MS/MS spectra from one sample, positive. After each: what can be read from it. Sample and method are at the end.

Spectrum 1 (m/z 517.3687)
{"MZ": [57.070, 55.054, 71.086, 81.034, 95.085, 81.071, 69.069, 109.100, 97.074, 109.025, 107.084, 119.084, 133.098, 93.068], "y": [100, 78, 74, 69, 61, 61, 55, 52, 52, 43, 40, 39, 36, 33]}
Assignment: Fragments with one fitting formula: 95.085 C7H11+, 81.071 C6H9+, 71.086 C5H11+, 69.069 C5H9+, 57.070 C4H9+, 55.054 C4H7+. Candidate ion formulas, none certain: C26H54NaO8+, score 0.12. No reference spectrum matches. RT = 39.9 min

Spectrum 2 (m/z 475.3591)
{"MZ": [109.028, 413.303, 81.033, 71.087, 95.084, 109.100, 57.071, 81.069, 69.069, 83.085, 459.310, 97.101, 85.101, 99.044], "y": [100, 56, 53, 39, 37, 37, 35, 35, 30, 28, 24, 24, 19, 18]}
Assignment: Fragments with one fitting formula: 97.101 C7H13+, 85.101 C6H13+, 83.085 C6H11+, 69.069 C5H9+, 57.071 C4H9+. No formula scored well. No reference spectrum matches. RT = 39.9 min

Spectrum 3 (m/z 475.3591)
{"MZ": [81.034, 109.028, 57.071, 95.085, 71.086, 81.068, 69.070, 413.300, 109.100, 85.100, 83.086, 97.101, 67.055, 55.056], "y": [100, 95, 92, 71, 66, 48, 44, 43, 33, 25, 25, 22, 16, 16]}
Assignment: Fragments with one fitting formula: 109.100 C8H13+, 109.028 C6H5O2+, 97.101 C7H13+, 95.085 C7H11+, 85.100 C6H13+, 83.086 C6H11+, 81.034 C5H5O+, 71.086 C5H11+, 69.070 C5H9+, 67.055 C5H7+. No formula scored well. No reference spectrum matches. RT = 40.0 min

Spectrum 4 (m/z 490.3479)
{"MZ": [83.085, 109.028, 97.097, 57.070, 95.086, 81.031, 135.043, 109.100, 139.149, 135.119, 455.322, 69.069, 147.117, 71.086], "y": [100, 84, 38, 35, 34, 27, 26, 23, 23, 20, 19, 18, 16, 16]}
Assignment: Fragments with one fitting formula: 147.117 C11H15+, 109.100 C8H13+, 95.086 C7H11+, 83.085 C6H11+, 71.086 C5H11+, 69.069 C5H9+, 57.070 C4H9+. No formula scored well. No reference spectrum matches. RT = 40.0 min

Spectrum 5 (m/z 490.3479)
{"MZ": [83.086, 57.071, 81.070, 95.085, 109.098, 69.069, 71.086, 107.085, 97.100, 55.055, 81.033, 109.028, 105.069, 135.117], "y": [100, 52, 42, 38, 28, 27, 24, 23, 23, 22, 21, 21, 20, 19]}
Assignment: Fragments with one fitting formula: 135.117 C10H15+, 107.085 C8H11+, 105.069 C8H9+, 97.100 C7H13+, 95.085 C7H11+, 83.086 C6H11+, 81.070 C6H9+, 71.086 C5H11+, 69.069 C5H9+, 57.071 C4H9+. Candidate ion formulas, none certain: C29H48NO5+, score 0.13. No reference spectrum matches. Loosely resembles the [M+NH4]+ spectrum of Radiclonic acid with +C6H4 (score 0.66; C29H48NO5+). RT = 40.0 min

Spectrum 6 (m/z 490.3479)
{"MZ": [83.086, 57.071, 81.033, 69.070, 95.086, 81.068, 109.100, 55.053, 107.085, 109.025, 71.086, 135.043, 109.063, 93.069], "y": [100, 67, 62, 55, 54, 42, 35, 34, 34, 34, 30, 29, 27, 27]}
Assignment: Fragments with one fitting formula: 107.085 C8H11+, 93.069 C7H9+, 83.086 C6H11+, 71.086 C5H11+, 69.070 C5H9+, 55.053 C4H7+. No formula scored well. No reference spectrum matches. RT = 40.0 min

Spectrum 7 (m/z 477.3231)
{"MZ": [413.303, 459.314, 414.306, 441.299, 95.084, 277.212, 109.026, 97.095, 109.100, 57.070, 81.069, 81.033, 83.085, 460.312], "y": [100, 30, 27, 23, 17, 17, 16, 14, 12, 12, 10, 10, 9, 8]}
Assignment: Precursor loses H2O to 459.314, 2 H2O to 441.299. Fragments with one fitting formula: 109.100 C8H13+, 83.085 C6H11+, 57.070 C4H9+. Candidate ion formulas, none certain: C26H45N4O2S+, score 0.25. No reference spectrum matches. RT = 40.0 min

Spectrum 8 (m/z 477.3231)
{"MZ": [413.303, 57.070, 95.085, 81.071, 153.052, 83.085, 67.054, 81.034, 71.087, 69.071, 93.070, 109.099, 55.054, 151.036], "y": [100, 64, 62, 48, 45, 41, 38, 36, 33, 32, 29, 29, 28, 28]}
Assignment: Fragments with one fitting formula: 95.085 C7H11+, 93.070 C7H9+, 83.085 C6H11+, 81.071 C6H9+, 81.034 C5H5O+, 67.054 C5H7+, 57.070 C4H9+, 55.054 C4H7+. No formula scored well. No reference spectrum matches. RT = 40.0 min

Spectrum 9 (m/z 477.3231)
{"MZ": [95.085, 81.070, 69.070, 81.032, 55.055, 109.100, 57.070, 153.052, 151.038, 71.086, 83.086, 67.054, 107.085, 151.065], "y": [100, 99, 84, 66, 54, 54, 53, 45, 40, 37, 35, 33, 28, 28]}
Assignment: Fragments with one fitting formula: 107.085 C8H11+, 95.085 C7H11+, 83.086 C6H11+, 81.070 C6H9+, 71.086 C5H11+, 69.070 C5H9+, 67.054 C5H7+, 57.070 C4H9+, 55.055 C4H7+. No formula scored well. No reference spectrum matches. RT = 40.0 min

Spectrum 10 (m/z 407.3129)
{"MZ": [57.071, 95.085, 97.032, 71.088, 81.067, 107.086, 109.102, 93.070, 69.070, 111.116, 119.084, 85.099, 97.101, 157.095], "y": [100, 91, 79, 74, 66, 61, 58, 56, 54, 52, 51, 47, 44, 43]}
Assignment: Tentative composition C25H43O4+. Much of the strong signal is not assigned to this ion. RT = 40.0 min

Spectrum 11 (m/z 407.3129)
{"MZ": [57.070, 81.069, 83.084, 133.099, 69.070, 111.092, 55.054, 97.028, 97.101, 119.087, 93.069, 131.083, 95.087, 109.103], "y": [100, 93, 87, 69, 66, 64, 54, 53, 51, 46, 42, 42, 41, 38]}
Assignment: Tentative composition C25H43O4+. RT = 40.0 min.
Assigned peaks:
- m/z 133.099 C10H13+
- m/z 97.101 C7H13+
- m/z 97.028 C5H5O2+
- m/z 93.069 C7H9+
- m/z 83.084 C6H11+
- m/z 81.069 C6H9+
- m/z 69.070 C5H9+
- m/z 57.070 C4H9+
- m/z 55.054 C4H7+

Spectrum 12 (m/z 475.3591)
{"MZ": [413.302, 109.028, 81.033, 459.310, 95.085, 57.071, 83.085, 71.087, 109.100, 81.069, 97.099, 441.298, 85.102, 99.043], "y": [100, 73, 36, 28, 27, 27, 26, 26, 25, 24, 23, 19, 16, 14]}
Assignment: Fragments with one fitting formula: 109.100 C8H13+, 95.085 C7H11+, 83.085 C6H11+, 81.069 C6H9+, 57.071 C4H9+. No formula scored well. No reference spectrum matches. RT = 40.0 min

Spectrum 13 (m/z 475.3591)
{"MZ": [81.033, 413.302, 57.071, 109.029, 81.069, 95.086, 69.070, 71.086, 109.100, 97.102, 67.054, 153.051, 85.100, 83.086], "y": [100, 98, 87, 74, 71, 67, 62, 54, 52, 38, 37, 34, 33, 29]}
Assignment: Fragments with one fitting formula: 95.086 C7H11+, 85.100 C6H13+, 83.086 C6H11+, 81.069 C6H9+, 71.086 C5H11+, 69.070 C5H9+, 67.054 C5H7+. No formula scored well. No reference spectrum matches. RT = 40.0 min

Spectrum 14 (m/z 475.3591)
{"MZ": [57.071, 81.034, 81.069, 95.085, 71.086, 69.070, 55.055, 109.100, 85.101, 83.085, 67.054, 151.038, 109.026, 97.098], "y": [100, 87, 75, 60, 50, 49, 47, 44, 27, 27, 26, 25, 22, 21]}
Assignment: Fragments with one fitting formula: 95.085 C7H11+, 85.101 C6H13+, 83.085 C6H11+, 81.034 C5H5O+, 71.086 C5H11+, 69.070 C5H9+, 67.054 C5H7+, 57.071 C4H9+, 55.055 C4H7+. No formula scored well. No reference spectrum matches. RT = 40.0 min

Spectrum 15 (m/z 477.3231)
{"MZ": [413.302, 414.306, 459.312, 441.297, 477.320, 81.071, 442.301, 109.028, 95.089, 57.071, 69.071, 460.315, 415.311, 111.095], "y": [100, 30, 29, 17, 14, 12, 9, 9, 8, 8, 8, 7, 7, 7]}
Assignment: Precursor loses H2O to 459.312. No formula scored well. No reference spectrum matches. RT = 40.0 min

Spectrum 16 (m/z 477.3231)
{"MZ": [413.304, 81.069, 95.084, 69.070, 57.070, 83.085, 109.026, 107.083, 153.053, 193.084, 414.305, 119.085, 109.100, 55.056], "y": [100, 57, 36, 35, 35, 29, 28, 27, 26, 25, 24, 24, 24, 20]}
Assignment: Fragments with one fitting formula: 119.085 C9H11+, 83.085 C6H11+, 69.070 C5H9+, 57.070 C4H9+. No formula scored well. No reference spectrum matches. RT = 40.0 min

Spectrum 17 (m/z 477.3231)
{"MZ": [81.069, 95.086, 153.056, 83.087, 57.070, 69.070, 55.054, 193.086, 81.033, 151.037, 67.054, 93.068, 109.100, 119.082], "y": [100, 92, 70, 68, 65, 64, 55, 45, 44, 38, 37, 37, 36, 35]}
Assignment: Fragments with one fitting formula: 109.100 C8H13+, 95.086 C7H11+, 81.069 C6H9+, 69.070 C5H9+, 67.054 C5H7+, 57.070 C4H9+, 55.054 C4H7+. No formula scored well. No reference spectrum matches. RT = 40.1 min

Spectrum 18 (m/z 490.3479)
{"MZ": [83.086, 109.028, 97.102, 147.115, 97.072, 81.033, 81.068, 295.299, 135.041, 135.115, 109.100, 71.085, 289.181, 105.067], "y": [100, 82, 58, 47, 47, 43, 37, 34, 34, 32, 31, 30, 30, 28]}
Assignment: Fragments with one fitting formula: 97.102 C7H13+, 83.086 C6H11+, 71.085 C5H11+. No formula scored well. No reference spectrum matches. RT = 40.1 min

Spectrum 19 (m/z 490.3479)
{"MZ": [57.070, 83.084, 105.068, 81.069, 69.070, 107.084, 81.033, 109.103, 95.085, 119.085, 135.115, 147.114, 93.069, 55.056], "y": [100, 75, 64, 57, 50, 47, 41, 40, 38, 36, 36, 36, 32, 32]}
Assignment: Fragments with one fitting formula: 119.085 C9H11+, 95.085 C7H11+, 83.084 C6H11+, 69.070 C5H9+, 57.070 C4H9+. No formula scored well. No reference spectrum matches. RT = 40.1 min

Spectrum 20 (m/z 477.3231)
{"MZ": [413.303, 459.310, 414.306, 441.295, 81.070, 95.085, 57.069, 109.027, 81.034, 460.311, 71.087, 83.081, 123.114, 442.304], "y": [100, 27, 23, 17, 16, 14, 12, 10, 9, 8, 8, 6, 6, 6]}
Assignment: Precursor loses H2O to 459.310. Fragments with one fitting formula: 95.085 C7H11+, 81.070 C6H9+, 57.069 C4H9+. No formula scored well. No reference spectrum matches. RT = 40.1 min

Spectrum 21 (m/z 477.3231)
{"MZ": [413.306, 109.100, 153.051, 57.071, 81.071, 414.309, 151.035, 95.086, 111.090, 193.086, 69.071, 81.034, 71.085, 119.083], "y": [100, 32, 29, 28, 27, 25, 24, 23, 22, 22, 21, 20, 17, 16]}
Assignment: Precursor loses CH2O2 + H2O to 413.306. Fragments with one fitting formula: 95.086 C7H11+, 81.071 C6H9+, 81.034 C5H5O+, 71.085 C5H11+. No formula scored well. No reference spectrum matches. RT = 40.1 min

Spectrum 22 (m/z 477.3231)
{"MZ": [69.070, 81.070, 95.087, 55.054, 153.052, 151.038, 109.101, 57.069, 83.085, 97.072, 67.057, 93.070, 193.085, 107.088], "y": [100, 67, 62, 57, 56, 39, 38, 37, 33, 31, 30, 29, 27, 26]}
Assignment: Fragments with one fitting formula: 109.101 C8H13+, 93.070 C7H9+, 83.085 C6H11+, 81.070 C6H9+, 69.070 C5H9+, 57.069 C4H9+, 55.054 C4H7+. No formula scored well. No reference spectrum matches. RT = 40.1 min

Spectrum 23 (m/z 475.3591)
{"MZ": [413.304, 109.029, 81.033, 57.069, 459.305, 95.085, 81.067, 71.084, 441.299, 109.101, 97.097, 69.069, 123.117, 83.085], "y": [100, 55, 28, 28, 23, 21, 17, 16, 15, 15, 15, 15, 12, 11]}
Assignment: Fragments with one fitting formula: 123.117 C9H15+, 109.101 C8H13+, 109.029 C6H5O2+, 95.085 C7H11+, 83.085 C6H11+, 71.084 C5H11+, 69.069 C5H9+, 57.069 C4H9+. No formula scored well. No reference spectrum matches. RT = 40.1 min

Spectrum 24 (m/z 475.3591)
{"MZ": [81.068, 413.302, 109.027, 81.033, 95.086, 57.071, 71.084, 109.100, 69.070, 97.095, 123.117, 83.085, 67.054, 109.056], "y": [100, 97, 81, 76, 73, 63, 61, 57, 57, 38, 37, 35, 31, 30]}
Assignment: Fragments with one fitting formula: 123.117 C9H15+, 95.086 C7H11+, 83.085 C6H11+, 71.084 C5H11+, 69.070 C5H9+, 67.054 C5H7+. No formula scored well. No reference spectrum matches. RT = 40.1 min

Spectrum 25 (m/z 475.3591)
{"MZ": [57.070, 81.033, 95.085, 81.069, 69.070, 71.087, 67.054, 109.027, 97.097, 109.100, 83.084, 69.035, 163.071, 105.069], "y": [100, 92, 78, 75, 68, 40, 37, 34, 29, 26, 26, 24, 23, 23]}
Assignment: Fragments with one fitting formula: 109.100 C8H13+, 95.085 C7H11+, 83.084 C6H11+, 81.069 C6H9+, 69.070 C5H9+, 67.054 C5H7+, 57.070 C4H9+. No formula scored well. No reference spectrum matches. RT = 40.1 min

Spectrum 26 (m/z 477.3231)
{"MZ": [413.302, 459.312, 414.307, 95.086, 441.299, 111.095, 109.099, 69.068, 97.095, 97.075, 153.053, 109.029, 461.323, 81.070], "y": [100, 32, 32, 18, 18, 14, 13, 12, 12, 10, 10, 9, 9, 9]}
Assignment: Precursor loses H2O to 459.312. Fragments with one fitting formula: 109.029 C6H5O2+, 97.075 C5H9N2+, 95.086 C7H11+, 81.070 C6H9+, 69.068 C5H9+. No formula scored well. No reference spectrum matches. RT = 40.1 min

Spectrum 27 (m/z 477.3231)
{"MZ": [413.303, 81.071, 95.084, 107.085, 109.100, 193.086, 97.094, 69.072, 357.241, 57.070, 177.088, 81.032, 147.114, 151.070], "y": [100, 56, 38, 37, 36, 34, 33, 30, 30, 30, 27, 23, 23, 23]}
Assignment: Fragments with one fitting formula: 107.085 C8H11+, 81.071 C6H9+, 57.070 C4H9+. No formula scored well. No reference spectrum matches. RT = 40.1 min

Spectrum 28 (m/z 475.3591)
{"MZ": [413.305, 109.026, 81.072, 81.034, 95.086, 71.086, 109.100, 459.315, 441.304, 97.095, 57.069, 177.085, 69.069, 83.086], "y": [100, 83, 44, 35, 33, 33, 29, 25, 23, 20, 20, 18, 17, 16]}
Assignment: Fragments with one fitting formula: 95.086 C7H11+, 83.086 C6H11+, 71.086 C5H11+, 69.069 C5H9+, 57.069 C4H9+. No formula scored well. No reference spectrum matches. RT = 40.2 min

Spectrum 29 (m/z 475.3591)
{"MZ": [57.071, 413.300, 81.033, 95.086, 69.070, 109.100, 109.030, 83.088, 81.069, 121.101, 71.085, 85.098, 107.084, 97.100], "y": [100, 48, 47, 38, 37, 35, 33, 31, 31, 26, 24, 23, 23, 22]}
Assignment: Fragments with one fitting formula: 121.101 C9H13+, 97.100 C7H13+, 95.086 C7H11+, 71.085 C5H11+, 69.070 C5H9+, 57.071 C4H9+. No formula scored well. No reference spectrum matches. RT = 40.2 min

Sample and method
Source: Sarcandra hainanensis
MS platform: 6520B Q-TOF LC/MS
Material: plant extract
Study: UPLC-MS/MS data of Sarcandra hainanensis extract
